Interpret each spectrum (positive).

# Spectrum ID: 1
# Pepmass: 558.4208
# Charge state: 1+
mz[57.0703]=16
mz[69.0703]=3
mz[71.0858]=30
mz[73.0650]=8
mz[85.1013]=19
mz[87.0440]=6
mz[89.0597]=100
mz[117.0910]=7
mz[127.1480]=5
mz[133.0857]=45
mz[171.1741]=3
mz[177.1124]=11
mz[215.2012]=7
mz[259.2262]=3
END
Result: [M+NH4]+ of C27H56O10; best candidate, uncertain: CCCCCCCCCOCCOCCOCCOCCOCCOCCOCCOCCOCCO. Likely class: Organooxygen compounds. (p = 0.55). RT 354 s.
Peak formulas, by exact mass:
  57.0703: C4H9+
  71.0858: C5H11+
  73.0650: C4H9O+
  85.1013: C6H13+
  87.0440: C4H7O2+
  89.0597: C4H9O2+
  117.0910: C6H13O2+
  127.1480: C9H19+
  133.0857: C6H13O3+
  177.1124: C8H17O4+
  215.2012: C13H27O2+
Structure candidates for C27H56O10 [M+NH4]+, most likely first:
  CCCCCCCCCOCCOCCOCCOCCOCCOCCOCCOCCOCCO (0.55)
  not listed (0.45)

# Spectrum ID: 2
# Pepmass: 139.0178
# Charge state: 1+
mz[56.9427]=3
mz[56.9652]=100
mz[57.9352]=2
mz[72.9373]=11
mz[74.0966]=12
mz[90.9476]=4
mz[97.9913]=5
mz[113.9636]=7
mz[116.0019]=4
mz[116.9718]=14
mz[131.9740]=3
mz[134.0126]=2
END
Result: Reads as inorganic or metal-containing ion. (p = 0.80). RT 351 s.

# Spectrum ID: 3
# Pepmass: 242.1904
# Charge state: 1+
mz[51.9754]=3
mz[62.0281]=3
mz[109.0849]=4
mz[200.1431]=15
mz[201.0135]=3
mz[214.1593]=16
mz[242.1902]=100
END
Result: Best ion formula, uncertain: C17H24N+. (p = 0.86). RT 348 s.
Peak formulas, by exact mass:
  200.1431: C14H18N+ (C3H6 lost)
  214.1593: C15H20N+ (C2H4 lost)
  242.1902: precursor
Structure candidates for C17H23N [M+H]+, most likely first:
  C=CCC1NC2(CCCCC2)Cc2ccccc21 (0.10)
  N-cyclohexa-1,3-dien-1-yl-4-ethyl-3-propan-2-ylaniline, CCc1ccc(NC2=CC=CCC2)cc1C(C)C (0.03)
  CC=CC(=CCCC)c1cnc(C=CC)c(C)c1 (0.03)
  not listed (0.84)

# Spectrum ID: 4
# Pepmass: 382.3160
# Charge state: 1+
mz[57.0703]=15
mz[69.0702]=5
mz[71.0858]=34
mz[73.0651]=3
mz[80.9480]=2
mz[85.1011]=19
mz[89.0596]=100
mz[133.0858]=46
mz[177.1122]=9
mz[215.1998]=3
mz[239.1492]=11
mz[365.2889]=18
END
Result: Tentatively 3,6,9,12,15-Pentaoxatetracosan-1-ol, CCCCCCCCCOCCOCCOCCOCCOCCO or a related isomer (C19H40O6, [M+NH4]+). Likely class: Organooxygen compounds. (p = 0.51). RT 354 s.
Peak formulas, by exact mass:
  57.0703: C4H9+
  69.0702: C5H9+
  71.0858: C5H11+
  85.1011: C6H13+
  89.0596: C4H9O2+
  133.0858: C6H13O3+
  177.1122: C8H17O4+
  239.1492: C10H23O6+ (C9H21N lost)
  365.2889: C19H41O6+ (NH3 lost)
Structure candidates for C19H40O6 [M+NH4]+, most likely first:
  3,6,9,12,15-Pentaoxatetracosan-1-ol, CCCCCCCCCOCCOCCOCCOCCOCCO (0.37)
  CCC(C)CCCCCOCCOCCOCCOCCOCCO (0.07)
  CCCCCCC(C)COCCOCCOCCOCCOCCO (0.07)
  CCCC(C)CCCCOCCOCCOCCOCCOCCO (0.05)
  CCCCCC(C)CCOCCOCCOCCOCCOCCO (0.05)
  not listed (0.39)

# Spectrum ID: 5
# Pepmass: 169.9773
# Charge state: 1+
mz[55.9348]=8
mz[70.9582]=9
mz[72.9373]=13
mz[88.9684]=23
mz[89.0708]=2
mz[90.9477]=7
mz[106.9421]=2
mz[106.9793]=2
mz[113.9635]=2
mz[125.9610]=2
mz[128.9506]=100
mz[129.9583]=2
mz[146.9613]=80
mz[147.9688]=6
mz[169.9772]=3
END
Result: Reads as inorganic or metal-containing ion. (p = 0.80). RT 351 s.

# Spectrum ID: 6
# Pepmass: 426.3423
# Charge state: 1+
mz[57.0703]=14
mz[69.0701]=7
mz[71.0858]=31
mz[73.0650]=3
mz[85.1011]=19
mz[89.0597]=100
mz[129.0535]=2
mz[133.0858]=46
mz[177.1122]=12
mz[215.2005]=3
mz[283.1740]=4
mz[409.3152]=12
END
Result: Tentatively CCCCCCCCCOCCOCCOCCOCCOCCOCCO or a related isomer (C21H44O7, [M+NH4]+). Likely class: Organooxygen compounds. (p = 0.51). RT 352 s.
Peak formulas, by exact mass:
  57.0703: C4H9+
  69.0701: C5H9+
  71.0858: C5H11+
  85.1011: C6H13+
  89.0597: C4H9O2+
  133.0858: C6H13O3+
  177.1122: C8H17O4+
  283.1740: C12H27O7+ (C9H21N lost)
  409.3152: C21H45O7+ (NH3 lost)
Structure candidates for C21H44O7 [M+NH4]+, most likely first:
  CCCCCCCCCOCCOCCOCCOCCOCCOCCO (0.37)
  CC(C)CCCCCCOCCOCCOCCOCCOCCOCCO (in silico) (0.04)
  not listed (0.59)

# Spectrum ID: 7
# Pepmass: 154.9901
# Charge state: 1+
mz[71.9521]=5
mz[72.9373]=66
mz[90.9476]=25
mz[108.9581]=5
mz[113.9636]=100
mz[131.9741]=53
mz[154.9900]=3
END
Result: Reads as inorganic or metal-containing ion. (p = 0.80). RT 355 s.

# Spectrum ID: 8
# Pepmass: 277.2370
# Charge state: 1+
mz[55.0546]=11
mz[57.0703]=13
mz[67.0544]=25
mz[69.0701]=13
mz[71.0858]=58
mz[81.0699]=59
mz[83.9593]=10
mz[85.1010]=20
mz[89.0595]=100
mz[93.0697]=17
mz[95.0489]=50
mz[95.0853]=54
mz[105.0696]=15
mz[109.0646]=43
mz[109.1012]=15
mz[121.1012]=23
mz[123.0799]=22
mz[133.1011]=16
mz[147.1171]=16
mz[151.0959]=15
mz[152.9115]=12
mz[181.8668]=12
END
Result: C15H33O4+; most likely C15H32O4 as [M+H]+. No structure assigned. (p = 0.89). RT 352 s.
Peak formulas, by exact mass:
  55.0546: C4H7+
  57.0703: C4H9+
  67.0544: C5H7+
  69.0701: C5H9+
  71.0858: C5H11+
  81.0699: C6H9+ (C9H24O4 lost)
  85.1010: C6H13+ (C9H20O4 lost)
  93.0697: C7H9+ (C8H24O4 lost)
  95.0489: C6H7O+ (C9H26O3 lost)
  95.0853: C7H11+ (C8H22O4 lost)
  105.0696: C8H9+ (C7H24O4 lost)
  109.0646: C7H9O+ (C8H24O3 lost)
  109.1012: C8H13+ (C7H20O4 lost)
  121.1012: C9H13+ (C6H20O4 lost)
  123.0799: C8H11O+ (C7H22O3 lost)
  133.1011: C10H13+ (C5H20O4 lost)
  147.1171: C11H15+ (C4H18O4 lost)
  151.0959: C6H15O4+ (C9H18 lost)

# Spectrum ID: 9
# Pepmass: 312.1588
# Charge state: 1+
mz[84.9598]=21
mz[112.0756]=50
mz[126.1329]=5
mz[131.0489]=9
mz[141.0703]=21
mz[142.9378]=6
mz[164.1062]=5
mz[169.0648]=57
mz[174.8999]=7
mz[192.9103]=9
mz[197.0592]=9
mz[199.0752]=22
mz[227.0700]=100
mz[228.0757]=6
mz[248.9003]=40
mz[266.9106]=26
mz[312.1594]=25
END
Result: [M+H]+ of C19H21NO3; best candidate, uncertain: Piperettine, O=C(C=CC=CC=Cc1ccc2c(c1)OCO2)N1CCCCC1. Likely class: Benzodioxoles. (p = 0.68). RT 348 s.
Peak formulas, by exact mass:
  112.0756: C6H10NO+
  131.0489: C9H7O+ (C10H15NO2 lost)
  141.0703: C11H9+ (C8H13NO3 lost)
  164.1062: C10H14NO+ (C9H8O2 lost)
  169.0648: C12H9O+ (C7H13NO2 lost)
  197.0592: C13H9O2+ (C6H13NO lost)
  199.0752: C13H11O2+ (C6H11NO lost)
  227.0700: C14H11O3+ (C5H11N lost)
  312.1594: precursor
Structure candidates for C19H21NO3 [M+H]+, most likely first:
  Piperettine, O=C(C=CC=CC=Cc1ccc2c(c1)OCO2)N1CCCCC1 (0.68)
  not listed (0.32)

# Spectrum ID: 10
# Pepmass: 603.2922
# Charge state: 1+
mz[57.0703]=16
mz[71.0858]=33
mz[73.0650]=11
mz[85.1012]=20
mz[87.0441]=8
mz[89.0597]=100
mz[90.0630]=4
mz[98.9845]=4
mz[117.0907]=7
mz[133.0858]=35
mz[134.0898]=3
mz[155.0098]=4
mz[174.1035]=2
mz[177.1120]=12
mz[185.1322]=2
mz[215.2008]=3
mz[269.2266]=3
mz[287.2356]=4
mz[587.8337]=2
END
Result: Best ion formula, uncertain: C29H48O11P+. This scan alone may not settle the call. (p = 0.83). RT 353 s.
Peak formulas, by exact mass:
  57.0703: C4H9+
  71.0858: C5H11+
  73.0650: C4H9O+
  85.1012: C6H13+
  87.0441: C4H7O2+
  89.0597: C4H9O2+
  117.0907: C6H13O2+
  133.0858: C6H13O3+
  177.1120: C8H17O4+

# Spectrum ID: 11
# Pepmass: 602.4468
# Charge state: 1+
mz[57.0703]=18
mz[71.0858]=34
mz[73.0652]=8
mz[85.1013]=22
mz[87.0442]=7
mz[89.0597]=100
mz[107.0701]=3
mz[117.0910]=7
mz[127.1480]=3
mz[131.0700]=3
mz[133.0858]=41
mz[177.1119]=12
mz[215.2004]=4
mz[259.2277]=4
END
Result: [M+NH4]+ of C29H60O11; best candidate, uncertain: CCCCCCCCCOCCOCCOCCOCCOCCOCCOCCOCCOCCOCCO. Likely class: Organooxygen compounds. (p = 0.60). RT 355 s.
Peak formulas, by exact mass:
  57.0703: C4H9+
  71.0858: C5H11+
  73.0652: C4H9O+
  85.1013: C6H13+
  87.0442: C4H7O2+
  89.0597: C4H9O2+
  117.0910: C6H13O2+
  133.0858: C6H13O3+
  177.1119: C8H17O4+
  215.2004: C13H27O2+
Structure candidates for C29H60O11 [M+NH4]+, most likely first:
  CCCCCCCCCOCCOCCOCCOCCOCCOCCOCCOCCOCCOCCO (0.60)
  not listed (0.40)

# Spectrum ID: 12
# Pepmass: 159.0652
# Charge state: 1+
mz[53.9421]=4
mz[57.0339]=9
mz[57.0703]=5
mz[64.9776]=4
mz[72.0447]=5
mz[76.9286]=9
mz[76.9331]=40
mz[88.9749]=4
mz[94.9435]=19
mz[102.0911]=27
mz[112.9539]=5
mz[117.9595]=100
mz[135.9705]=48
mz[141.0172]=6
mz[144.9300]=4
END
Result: Reads as inorganic or metal-containing ion. (p = 0.80). RT 350 s.

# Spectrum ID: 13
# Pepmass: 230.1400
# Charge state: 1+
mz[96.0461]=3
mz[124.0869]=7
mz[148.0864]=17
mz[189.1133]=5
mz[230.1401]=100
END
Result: C12H16N5+; most likely C12H15N5 as [M+H]+. No structure assigned. (p = 0.87). RT 339 s.
Peak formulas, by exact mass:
  124.0869: C6H10N3+ (C6H6N2 lost)
  148.0864: C8H10N3+ (C4H6N2 lost)
  189.1133: C10H13N4+ (C2H3N lost)
  230.1401: precursor

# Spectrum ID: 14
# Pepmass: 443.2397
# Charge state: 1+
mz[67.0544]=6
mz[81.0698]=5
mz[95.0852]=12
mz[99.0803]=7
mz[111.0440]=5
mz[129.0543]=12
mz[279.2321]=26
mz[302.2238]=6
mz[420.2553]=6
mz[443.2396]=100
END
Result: Best ion formula, uncertain: C24H36NaO6+. This scan alone may not settle the call. (p = 0.82). RT 358 s.
Peak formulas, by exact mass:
  67.0544: C5H7+
  81.0698: C6H9+
  95.0852: C7H11+
  99.0803: C6H11O+
  111.0440: C6H7O2+
  129.0543: C6H9O3+
  279.2321: C18H31O2+ (C6H5NaO4 lost)
  302.2238: C20H30O2+•
  443.2396: precursor

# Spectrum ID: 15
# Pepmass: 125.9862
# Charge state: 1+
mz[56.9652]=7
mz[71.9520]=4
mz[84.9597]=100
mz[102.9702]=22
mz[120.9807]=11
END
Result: Reads as calcium adduct ion (CaC3H4NO2+). (p = 0.65). RT 341 s.

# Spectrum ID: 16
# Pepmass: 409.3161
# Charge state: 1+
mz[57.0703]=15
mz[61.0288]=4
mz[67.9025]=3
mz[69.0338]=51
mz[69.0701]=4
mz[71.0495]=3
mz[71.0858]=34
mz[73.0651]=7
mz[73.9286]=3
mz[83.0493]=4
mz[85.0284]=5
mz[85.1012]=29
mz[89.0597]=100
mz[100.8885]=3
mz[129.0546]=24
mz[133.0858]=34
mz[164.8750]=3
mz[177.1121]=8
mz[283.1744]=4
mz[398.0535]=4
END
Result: C21H45O7+; most likely C21H44O7 as [M+H]+. No structure assigned. Likely class: Organooxygen compounds. This scan alone may not settle the call. (p = 0.81). RT 356 s.
Peak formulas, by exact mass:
  57.0703: C4H9+
  69.0338: C4H5O+
  71.0858: C5H11+
  73.0651: C4H9O+
  83.0493: C5H7O+
  85.0284: C4H5O2+
  85.1012: C6H13+
  89.0597: C4H9O2+
  129.0546: C6H9O3+
  133.0858: C6H13O3+
  177.1121: C8H17O4+
  283.1744: C12H27O7+ (C9H18 lost)
Structure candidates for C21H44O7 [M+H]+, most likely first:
  CCCCCCCCCOCCOCCOCCOCCOCCOCCO (0.30)
  CC(C)CCCCCCOCCOCCOCCOCCOCCOCCO (in silico) (0.04)
  not listed (0.66)

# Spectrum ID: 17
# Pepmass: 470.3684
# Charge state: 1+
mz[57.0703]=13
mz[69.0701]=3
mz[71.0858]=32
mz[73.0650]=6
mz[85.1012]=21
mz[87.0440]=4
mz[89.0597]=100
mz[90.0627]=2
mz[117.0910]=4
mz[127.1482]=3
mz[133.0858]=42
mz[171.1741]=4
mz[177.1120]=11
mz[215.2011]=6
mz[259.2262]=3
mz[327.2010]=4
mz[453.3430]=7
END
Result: Tentatively CCCCCCCCCOCCOCCOCCOCCOCCOCCOCCO or a related isomer (C23H48O8, [M+NH4]+). Likely class: Organooxygen compounds. (p = 0.52). RT 353 s.
Peak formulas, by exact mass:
  57.0703: C4H9+
  71.0858: C5H11+
  73.0650: C4H9O+
  85.1012: C6H13+
  89.0597: C4H9O2+
  117.0910: C6H13O2+
  133.0858: C6H13O3+
  177.1120: C8H17O4+
  215.2011: C13H27O2+
  327.2010: C14H31O8+ (C9H21N lost)
  453.3430: C23H49O8+ (NH3 lost)
Structure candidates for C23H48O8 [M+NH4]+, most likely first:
  CCCCCCCCCOCCOCCOCCOCCOCCOCCOCCO (0.41)
  CCC(C)CCCCCOCCOCCOCCOCCOCCOCCOCCO (in silico) (0.03)
  CC(C)CCCCCCOCCOCCOCCOCCOCCOCCOCCO (in silico) (0.03)
  not listed (0.53)

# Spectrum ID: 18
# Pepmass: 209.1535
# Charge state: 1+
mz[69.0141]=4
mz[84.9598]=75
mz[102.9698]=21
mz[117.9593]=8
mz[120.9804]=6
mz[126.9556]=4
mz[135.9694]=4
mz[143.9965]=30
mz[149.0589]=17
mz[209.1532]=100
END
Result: Best ion formula, uncertain: C13H21O2+. This scan alone may not settle the call. Some main peaks are unassigned, so the spectrum may be mixed. RT 341 s.

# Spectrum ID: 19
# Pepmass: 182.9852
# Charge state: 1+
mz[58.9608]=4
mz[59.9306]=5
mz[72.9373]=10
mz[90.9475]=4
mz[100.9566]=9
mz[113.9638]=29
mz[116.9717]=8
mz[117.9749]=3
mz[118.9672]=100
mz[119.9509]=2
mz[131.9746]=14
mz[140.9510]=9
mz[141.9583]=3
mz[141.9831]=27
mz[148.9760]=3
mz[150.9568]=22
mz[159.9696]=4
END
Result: Reads as inorganic or metal-containing ion. (p = 0.80). RT 347 s.

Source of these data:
Organism or sample type: Homo sapiens
Acquired on: Q Exactive
Study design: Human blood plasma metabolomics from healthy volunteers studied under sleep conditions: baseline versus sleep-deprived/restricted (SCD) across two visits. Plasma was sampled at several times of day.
Sample metadata: time: Visit2; extract: methanol-water (4:1); material: blood plasma; method: C18 positive mode Q Exactive; sampling clock time: 8:05; clinical group: healthy baseline
Title: ONR Primary - Human-Plasma
